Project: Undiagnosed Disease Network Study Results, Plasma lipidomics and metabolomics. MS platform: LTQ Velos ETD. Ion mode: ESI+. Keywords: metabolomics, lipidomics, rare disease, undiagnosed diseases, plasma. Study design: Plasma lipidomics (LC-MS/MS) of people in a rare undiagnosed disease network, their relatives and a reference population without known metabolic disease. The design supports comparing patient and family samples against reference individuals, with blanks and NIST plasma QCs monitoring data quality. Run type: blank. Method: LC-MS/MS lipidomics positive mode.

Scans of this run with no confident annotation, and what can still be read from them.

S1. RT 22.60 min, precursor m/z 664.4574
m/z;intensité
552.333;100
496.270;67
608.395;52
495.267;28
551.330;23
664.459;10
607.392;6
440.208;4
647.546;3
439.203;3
Ion formula probably C42H64O4P+. What was isolated is the M+1 isotope of that ion.

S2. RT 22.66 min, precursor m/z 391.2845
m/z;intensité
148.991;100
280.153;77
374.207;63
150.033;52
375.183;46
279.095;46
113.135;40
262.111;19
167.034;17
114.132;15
C24H39O4+; most likely C24H38O4 as [M+H]+. No structure assigned. Much of the strong signal is not assigned to this ion.

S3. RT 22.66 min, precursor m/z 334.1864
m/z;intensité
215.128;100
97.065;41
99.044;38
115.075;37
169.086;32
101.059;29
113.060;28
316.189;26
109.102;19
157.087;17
Tentative formulas, best first: C15H28NO7+ (61% of fragment height). If C15H28NO7+: fragment formulas: 215.128 C11H19O4+, 169.086 C9H13O3+, 157.087 C8H13O3+, 115.075 C6H11O2+, 113.060 C6H9O2+, 109.102 C8H13+, 101.059 C5H9O2+, 99.044 C5H7O2+, 97.065 C6H9O+.

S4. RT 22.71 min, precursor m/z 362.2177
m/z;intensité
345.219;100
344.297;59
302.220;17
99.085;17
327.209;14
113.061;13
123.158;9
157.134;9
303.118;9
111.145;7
Ion formula C17H32NO7+; adduct and structure open. This scan alone may not settle the call.

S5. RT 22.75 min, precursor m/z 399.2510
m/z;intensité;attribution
199.073;100;C6H16O5P+
143.011;26;C2H8O5P+
299.162;17;C12H28O6P+ from *OP(=O)(OCCOCCCC)OCCOCCCC
101.096;16;C6H13O+ from *CCOCCCC
98.984;13;H4O4P+
381.316;10;
213.055;10;
267.121;8;
125.000;7;C2H6O4P+
296.295;7;
[M+H]+ of C18H39O7P, probably Tri(butoxyethyl)phosphate, CCCCOCCOP(=O)(OCCOCCCC)OCCOCCCC. Estimated probability 0.89.
Candidates for C18H39O7P [M+H]+, with the chance of each: Tri(butoxyethyl)phosphate, CCCCOCCOP(=O)(OCCOCCCC)OCCOCCCC 0.89; none of these 0.11

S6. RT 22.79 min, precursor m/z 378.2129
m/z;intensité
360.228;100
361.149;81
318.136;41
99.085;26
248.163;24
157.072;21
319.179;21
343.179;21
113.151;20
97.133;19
Ion formula probably C17H32NO8+. This scan alone may not settle the call.

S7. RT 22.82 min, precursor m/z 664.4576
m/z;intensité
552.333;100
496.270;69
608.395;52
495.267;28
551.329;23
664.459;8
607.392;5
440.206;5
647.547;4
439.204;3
Losses from the precursor: C4H8 to 608.395. Tentative formulas, best first: C41H62NO6+ (62% of fragment height).

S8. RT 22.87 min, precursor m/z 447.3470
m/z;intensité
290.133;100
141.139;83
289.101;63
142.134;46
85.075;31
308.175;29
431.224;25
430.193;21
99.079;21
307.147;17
Ion formula probably C28H47O4+. This scan alone may not settle the call. Much of the strong signal is not assigned to this ion.

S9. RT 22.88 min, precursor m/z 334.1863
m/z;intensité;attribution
215.128;100;C11H19O4+
97.065;64;C6H9O+
131.070;57;C6H11O3+
99.044;56;C5H7O2+
115.075;50;C6H11O2+
101.060;43;C5H9O2+
316.187;33;
123.082;32;
169.086;31;C9H13O3+
232.015;24;
Ion formula probably C15H28NO7+. This spectrum alone may not be enough to confirm it. Estimated probability 0.52.

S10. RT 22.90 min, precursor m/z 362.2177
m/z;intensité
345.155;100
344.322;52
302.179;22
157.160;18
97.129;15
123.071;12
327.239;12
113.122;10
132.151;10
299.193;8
Ion formula C17H32NO7+; adduct and structure open. This scan alone may not settle the call.

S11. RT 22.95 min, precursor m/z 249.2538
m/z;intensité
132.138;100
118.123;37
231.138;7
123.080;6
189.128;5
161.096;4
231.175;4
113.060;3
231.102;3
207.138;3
Small ions: 132.138 C7H18NO+, 118.123 C6H16NO+.

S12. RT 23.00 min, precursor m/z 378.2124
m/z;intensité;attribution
99.044;100;C5H7O2+
97.065;82;C6H9O+
123.080;61;C8H11O+
113.059;60;C6H9O2+
101.059;53;C5H9O2+
131.071;49;C6H11O3+
115.075;35;C6H11O2+
141.090;34;C8H13O2+
109.100;32;C8H13+
142.099;32;
Ion formula probably C17H32NO8+. Estimated probability 0.73.

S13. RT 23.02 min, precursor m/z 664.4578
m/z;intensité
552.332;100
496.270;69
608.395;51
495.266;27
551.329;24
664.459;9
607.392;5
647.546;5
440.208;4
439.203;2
Ion formula probably C42H64O4P+. What was isolated is the M+1 isotope of that ion.

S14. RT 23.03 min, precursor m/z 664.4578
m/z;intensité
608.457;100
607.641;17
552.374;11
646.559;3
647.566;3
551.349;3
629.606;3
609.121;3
Ion formula probably C42H64O4P+. What was isolated is the M+1 isotope of that ion.

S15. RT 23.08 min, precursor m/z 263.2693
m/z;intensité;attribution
132.138;100;C7H18NO+
104.992;5;
Ion formula probably C14H35N2O2+. Estimated probability 0.74.

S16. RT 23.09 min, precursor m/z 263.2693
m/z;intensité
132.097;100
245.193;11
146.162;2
Ion formula probably C14H35N2O2+. This scan alone may not settle the call. Much of the strong signal is not assigned to this ion.

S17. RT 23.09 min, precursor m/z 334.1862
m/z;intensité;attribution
215.128;100;C11H19O4+
99.044;48;C5H7O2+
97.065;42;C6H9O+
131.070;40;C6H11O3+
113.059;40;C6H9O2+
101.060;30;C5H9O2+
169.087;29;
111.080;27;C7H11O+
287.769;24;
115.076;23;C6H11O2+
Ion formula probably C15H28NO7+. This spectrum alone may not be enough to confirm it. Estimated probability 0.80.

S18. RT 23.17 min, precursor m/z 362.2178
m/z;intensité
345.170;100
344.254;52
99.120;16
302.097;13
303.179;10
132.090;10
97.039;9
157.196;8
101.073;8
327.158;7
Ion formula C17H32NO7+; adduct and structure open. This scan alone may not settle the call.

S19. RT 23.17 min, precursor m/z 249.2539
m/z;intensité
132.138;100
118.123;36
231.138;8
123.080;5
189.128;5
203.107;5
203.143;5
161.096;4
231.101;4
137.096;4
Small ions: 132.138 C7H18NO+, 118.123 C6H16NO+.

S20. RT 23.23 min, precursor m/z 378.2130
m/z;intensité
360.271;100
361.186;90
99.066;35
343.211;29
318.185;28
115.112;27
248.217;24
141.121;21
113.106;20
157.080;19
Ion formula probably C17H32NO8+. This scan alone may not settle the call.

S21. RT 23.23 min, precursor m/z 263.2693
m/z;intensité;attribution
132.138;100;C7H18NO+
104.992;5;
Ion formula probably C14H35N2O2+. Estimated probability 0.74.

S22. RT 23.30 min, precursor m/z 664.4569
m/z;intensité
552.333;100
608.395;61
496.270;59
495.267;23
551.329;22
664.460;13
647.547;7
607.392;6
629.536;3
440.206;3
Ion formula probably C42H64O4P+. What was isolated is the M+1 isotope of that ion.

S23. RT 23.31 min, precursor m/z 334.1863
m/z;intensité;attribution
215.128;100;C11H19O4+
97.064;42;C6H9O+
101.060;35;C5H9O2+
316.192;31;
99.044;29;C5H7O2+
131.070;29;C6H11O3+
115.075;22;C6H11O2+
169.086;20;C9H13O3+
109.065;19;C7H9O+
113.059;17;C6H9O2+
Ion formula probably C15H28NO7+. This spectrum alone may not be enough to confirm it. Estimated probability 0.80.

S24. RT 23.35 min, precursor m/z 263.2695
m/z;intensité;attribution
132.138;100;C7H18NO+
104.992;5;
146.154;3;
Ion formula probably C14H35N2O2+. Estimated probability 0.74.

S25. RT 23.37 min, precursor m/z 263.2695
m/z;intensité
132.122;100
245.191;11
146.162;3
Ion formula probably C14H35N2O2+. This scan alone may not settle the call. Much of the strong signal is not assigned to this ion.

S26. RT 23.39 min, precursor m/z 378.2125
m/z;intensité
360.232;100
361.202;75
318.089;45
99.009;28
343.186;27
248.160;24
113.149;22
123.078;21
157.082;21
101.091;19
Ion formula probably C17H32NO8+. This scan alone may not settle the call.

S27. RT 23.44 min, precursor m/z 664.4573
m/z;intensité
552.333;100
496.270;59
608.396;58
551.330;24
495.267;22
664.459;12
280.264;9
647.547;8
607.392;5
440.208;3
Ion formula probably C42H64O4P+. What was isolated is the M+1 isotope of that ion.

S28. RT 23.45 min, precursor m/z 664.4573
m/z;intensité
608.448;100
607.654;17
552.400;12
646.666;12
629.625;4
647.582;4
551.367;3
Ion formula probably C42H64O4P+. What was isolated is the M+1 isotope of that ion.

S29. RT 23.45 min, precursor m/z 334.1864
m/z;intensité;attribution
215.128;100;C11H19O4+
97.064;55;C6H9O+
99.044;48;C5H7O2+
113.060;41;C6H9O2+
316.190;34;
101.060;29;C5H9O2+
169.086;27;C9H13O3+
115.075;25;C6H11O2+
123.080;25;C8H11O+
193.016;21;
Ion formula probably C15H28NO7+. This spectrum alone may not be enough to confirm it. Estimated probability 0.67.

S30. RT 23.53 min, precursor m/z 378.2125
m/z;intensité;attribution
99.044;100;C5H7O2+
115.075;90;C6H11O2+
123.081;56;C8H11O+
97.065;55;C6H9O+
131.070;50;C6H11O3+
113.059;38;C6H9O2+
101.060;36;C5H9O2+
135.913;31;
354.260;30;
155.096;29;
Ion formula probably C17H32NO8+. This scan alone may not settle the call. Estimated probability 0.79.
Candidates for C17H28O8 [M+NH4]+, with the chance of each: CC(=O)OCC1OC(OCCCCC(=O)O)C(C)C(C)C1OC(C)=O 0.09; CC(=O)OCC1OC(OCCCCC(=O)O)C(OC(C)=O)C(C)C1C 0.03; none of these 0.88

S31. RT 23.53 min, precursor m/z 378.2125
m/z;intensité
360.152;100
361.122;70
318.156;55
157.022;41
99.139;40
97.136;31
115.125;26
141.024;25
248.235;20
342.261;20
Ion formula probably C17H32NO8+. This scan alone may not settle the call.

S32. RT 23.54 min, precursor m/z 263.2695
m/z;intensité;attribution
132.138;100;C7H18NO+
104.992;5;
245.153;2;
146.154;2;
Ion formula probably C14H35N2O2+. Estimated probability 0.74.

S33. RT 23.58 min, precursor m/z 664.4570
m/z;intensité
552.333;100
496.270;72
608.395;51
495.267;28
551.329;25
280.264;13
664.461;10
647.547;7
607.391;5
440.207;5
Ion formula probably C42H64O4P+. What was isolated is the M+1 isotope of that ion.

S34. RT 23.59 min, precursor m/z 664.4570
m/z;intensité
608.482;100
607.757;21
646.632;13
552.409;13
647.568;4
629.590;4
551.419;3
Ion formula probably C42H64O4P+. What was isolated is the M+1 isotope of that ion.
